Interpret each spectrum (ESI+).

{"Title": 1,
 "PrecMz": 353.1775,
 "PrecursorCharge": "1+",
 "peak_list": {"81.070": [45, "C6H9+"],"107.086": [51, "C8H11+"],"305.920": 47,"331.136": 55,"333.152": 282,"335.167": [702, "C20H20FN4+ (H2O lost)"],"353.178": [999, "precursor"]}}
Result: Likely formula C20H21FN4O ([M+H]+, ion C20H22FN4O+). A better scan would help confirm this. Eluted at 6.5 min.

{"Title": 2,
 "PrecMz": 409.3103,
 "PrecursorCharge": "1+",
 "peak_list": {"55.055": [190, "C4H7+"],"83.049": [334, "C5H7O+"],"91.055": 37,"93.070": [53, "C7H9+"],"95.086": [174, "C7H11+"],"107.086": [172, "C8H11+"],"109.101": [183, "C8H13+"],"119.086": [80, "C9H11+"],"121.101": [179, "C9H13+"],"123.117": [51, "C9H15+"],"131.086": [44, "C10H11+"],"133.101": [49, "C10H13+"],"135.117": [59, "C10H15+"],"145.100": 57,"149.096": [999, "C10H13O+"],"149.133": [60, "C11H17+"],"159.117": [64, "C12H15+"],"161.133": [87, "C12H17+"],"169.142": 41,"173.133": [61, "C13H17+"],"187.149": [76, "C14H19+"],"189.127": [47, "C13H17O+"],"191.144": [44, "C13H19O+"],"201.164": [44, "C15H21+"],"205.160": [54, "C14H21O+"],"217.159": [49, "C15H21O+ (C13H20O lost)"],"295.206": [83, "C21H27O+ (C7H14O lost)"],"325.252": [147, "C23H33O+ (C5H8O lost)"],"353.254": 44,"409.306": [67, "precursor"]}}
Result: Best ion formula, uncertain: C28H41O2+. Eluted at 6.5 min.

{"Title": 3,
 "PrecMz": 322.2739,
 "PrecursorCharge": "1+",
 "peak_list": {"62.061": [999, "C2H8NO+"],"67.055": [68, "C5H7+"],"69.070": 20,"79.054": 15,"81.070": [99, "C6H9+"],"83.086": 13,"93.070": [52, "C7H9+"],"95.086": [120, "C7H11+"],"107.086": [49, "C8H11+"],"109.102": [60, "C8H13+"],"119.086": 11,"121.101": [60, "C9H13+"],"123.117": [48, "C9H15+ (C11H21NO2 lost)"],"133.102": 14,"135.117": [57, "C10H15+ (C10H21NO2 lost)"],"145.101": 10,"149.133": [40, "C11H17+ (C9H19NO2 lost)"],"159.116": 10,"163.148": 37,"173.132": 17,"177.165": 12,"187.150": 10,"200.165": 13,"243.211": 36,"261.222": [64, "C18H29O+ (C2H7NO lost)"],"304.264": [42, "C20H34NO+ (H2O lost)"],"305.247": 34,"322.275": [250, "precursor"]}}
Result: A weak lead: NAE 18:3, C20H35NO2, [M+H]+. Eluted at 6.5 min.

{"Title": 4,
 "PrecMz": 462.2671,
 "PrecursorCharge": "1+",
 "peak_list": {"58.937": 55,"81.070": [67, "C6H9+"],"105.070": [92, "C8H9+"],"107.086": [112, "C8H11+"],"111.140": 58,"126.022": [999, "C2H8NO3S+"],"130.145": 54,"133.101": [71, "C10H13+"],"145.101": [70, "C11H13+"],"159.117": [224, "C12H15+"],"175.149": [70, "C13H19+"],"189.229": 61,"193.072": 59,"199.148": [123, "C15H19+"],"201.164": [68, "C15H21+"],"208.065": [416, "C7H14NO4S+"],"209.133": [371, "C16H17+"],"213.164": [234, "C16H21+"],"225.164": [76, "C17H21+"],"227.143": [416, "C16H19O+"],"227.180": [229, "C17H23+"],"263.179": [61, "C20H23+ (C6H17NO4S lost)"],"319.243": [407, "C24H31+ (C2H9NO4S lost)"],"337.252": 685,"462.267": [724, "precursor"]}}
Result: Best ion formula, uncertain: C26H40NO4S+. Eluted at 6.6 min.

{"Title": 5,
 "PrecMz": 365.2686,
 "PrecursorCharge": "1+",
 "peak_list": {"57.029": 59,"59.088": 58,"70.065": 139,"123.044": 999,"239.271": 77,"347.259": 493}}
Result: Losses from the precursor: H2O to 347.259. Fragments with one fitting formula: 123.044 C7H7O2+, 70.065 C4H8N+. Eluted at 6.6 min.

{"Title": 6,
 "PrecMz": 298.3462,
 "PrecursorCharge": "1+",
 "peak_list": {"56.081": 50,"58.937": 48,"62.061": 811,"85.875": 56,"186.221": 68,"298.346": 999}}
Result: Best ion formula, uncertain: C20H44N+. Eluted at 6.7 min.

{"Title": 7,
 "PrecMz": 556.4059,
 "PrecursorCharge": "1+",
 "peak_list": {"57.070": [351, "C4H9+"],"59.050": [110, "C3H7O+"],"71.086": [146, "C5H11+"],"85.101": [136, "C6H13+"],"87.044": [122, "C4H7O2+"],"89.060": [636, "C4H9O2+"],"89.867": 60,"103.039": [999, "C4H7O3+"],"133.087": [111, "C6H13O3+"],"147.065": [90, "C6H11O4+"],"203.779": 65,"239.728": 70,"243.232": [78, "C15H31O2+"]}}
Result: [M+NH4]+ of C27H54O10; probably CCCCCCCCCCCOCCOCCOCCOCCOCCOCCOCCOCC(=O)O or a near isomer. Eluted at 6.7 min.
Chance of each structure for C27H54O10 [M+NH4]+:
  CCCCCCCCCCCOCCOCCOCCOCCOCCOCCOCCOCC(=O)O (74%)
  something else (26%)

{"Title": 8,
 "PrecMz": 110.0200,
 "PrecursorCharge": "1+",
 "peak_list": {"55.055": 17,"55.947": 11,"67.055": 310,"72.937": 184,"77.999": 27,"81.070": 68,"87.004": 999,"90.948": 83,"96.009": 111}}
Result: Unknown. Eluted at 6.7 min.

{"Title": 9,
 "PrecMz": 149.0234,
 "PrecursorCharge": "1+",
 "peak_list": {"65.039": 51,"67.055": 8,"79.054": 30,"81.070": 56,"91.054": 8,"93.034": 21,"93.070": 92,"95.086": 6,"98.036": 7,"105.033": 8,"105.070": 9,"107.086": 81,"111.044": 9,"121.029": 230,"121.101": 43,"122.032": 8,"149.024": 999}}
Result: Composition C8H5O3+; not identified further. Eluted at 6.7 min.

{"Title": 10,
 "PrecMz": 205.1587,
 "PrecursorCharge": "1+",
 "peak_list": {"57.071": 30,"72.938": 51,"77.927": 27,"81.070": [180, "C6H9+ (C8H12O lost)"],"91.055": 27,"93.070": [107, "C7H9+ (C7H12O lost)"],"95.086": [113, "C7H11+ (C7H10O lost)"],"97.101": 25,"105.070": [256, "C8H9+ (C6H12O lost)"],"107.086": [167, "C8H11+ (C6H10O lost)"],"111.985": 24,"113.964": 999,"119.086": [150, "C9H11+ (C5H10O lost)"],"121.101": [59, "C9H13+ (C5H8O lost)"],"131.086": [151, "C10H11+ (C4H10O lost)"],"131.974": 476,"133.101": [171, "C10H13+ (C4H8O lost)"],"135.117": 38,"145.101": [288, "C11H13+ (C3H8O lost)"],"147.117": [45, "C11H15+ (C3H6O lost)"],"148.872": 31,"149.023": 54,"149.133": 34,"154.990": 103,"159.118": [56, "C12H15+ (C2H6O lost)"],"161.132": [135, "C12H17+ (C2H4O lost)"],"177.165": 31,"187.148": [280, "C14H19+ (H2O lost)"],"205.159": [298, "precursor"]}}
Result: Composition C14H21O+; not identified further. Eluted at 6.8 min.
Chance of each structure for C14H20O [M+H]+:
  2-Benzylidene-1-heptanol, CCCCCC(=Cc1ccccc1)CO (12%)
  something else (88%)

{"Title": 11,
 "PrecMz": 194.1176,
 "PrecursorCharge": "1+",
 "peak_list": {"56.009": 15,"58.066": [188, "C3H8N+ (C8H8O2 lost)"],"71.952": 25,"104.099": 18,"106.909": 19,"107.048": 20,"111.968": 79,"119.086": 20,"130.966": 18,"135.044": [619, "C8H7O2+ (C3H9N lost)"],"148.978": 33,"171.069": 19,"174.971": 18,"175.148": 31,"190.136": 21,"194.118": [999, "precursor"]}}
Result: Composition C11H16NO2+; not identified further. A better scan would help confirm this. Eluted at 6.8 min.
Chance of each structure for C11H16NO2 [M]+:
  (4-carboxyphenyl)methyl-trimethylazanium, C[N+](C)(C)Cc1ccc(C(=O)O)cc1 (47%)
  something else (53%)

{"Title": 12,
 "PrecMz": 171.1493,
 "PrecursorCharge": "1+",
 "peak_list": {"55.055": [56, "C4H7+ (C5H12N2O lost)"],"72.045": [718, "C3H6NO+ (C6H13N lost)"],"72.938": 55,"83.086": [86, "C6H11+ (C3H8N2O lost)"],"89.071": [829, "C3H9N2O+ (C6H10 lost)"],"89.940": 68,"96.999": 44,"116.972": 50,"130.967": 206,"143.085": 87,"147.945": 75,"148.977": 389,"156.092": 49,"171.150": [999, "precursor"]}}
Result: [M+H]+ of C9H18N2O; best candidate, uncertain: 3-Cyclohexyl-1,1-dimethylurea, CN(C)C(=O)NC1CCCCC1. Eluted at 6.8 min.
Chance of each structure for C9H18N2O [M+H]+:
  3-Cyclohexyl-1,1-dimethylurea, CN(C)C(=O)NC1CCCCC1 (55%)
  something else (45%)

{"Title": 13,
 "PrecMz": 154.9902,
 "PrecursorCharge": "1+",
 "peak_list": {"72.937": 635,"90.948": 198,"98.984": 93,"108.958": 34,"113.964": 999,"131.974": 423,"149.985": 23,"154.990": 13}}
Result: Likely inorganic or metal-containing ion. Eluted at 6.8 min.

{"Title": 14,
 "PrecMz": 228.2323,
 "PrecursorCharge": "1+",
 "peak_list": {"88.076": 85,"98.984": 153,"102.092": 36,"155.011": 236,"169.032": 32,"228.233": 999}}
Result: Composition C14H30NO+; not identified further. Eluted at 6.8 min.

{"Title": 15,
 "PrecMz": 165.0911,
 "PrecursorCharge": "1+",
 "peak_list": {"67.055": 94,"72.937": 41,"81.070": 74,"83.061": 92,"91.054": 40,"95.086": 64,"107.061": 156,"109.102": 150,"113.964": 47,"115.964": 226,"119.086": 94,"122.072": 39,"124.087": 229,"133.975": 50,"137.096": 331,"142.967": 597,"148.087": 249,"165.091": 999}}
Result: Composition C10H13O2+; not identified further. Eluted at 6.8 min.

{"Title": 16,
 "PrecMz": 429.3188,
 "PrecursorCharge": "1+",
 "peak_list": {"115.037": [390, "C3H8NaO3+"],"149.097": [109, "C10H13O+"],"166.927": 14,"429.319": [999, "precursor"]}}
Result: Best ion formula, uncertain: C22H46NaO6+. Eluted at 6.8 min.

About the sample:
Sample origin: Mus musculus
Acquired on: Q Exactive
Strain: C57BL/6N
Social defeat: SHC
Setting: normal light:dark cycle
Material: feces
Method: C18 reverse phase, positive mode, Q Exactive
Treatment: vehicle (borate-buffered saline)
Time: day 62
Latitude and longitude as deposited: 40.10 N, 107.25 W
Dataset: ONR Primary - Stool
Keywords: GNPS, stool, sleep, metabolomics
Repository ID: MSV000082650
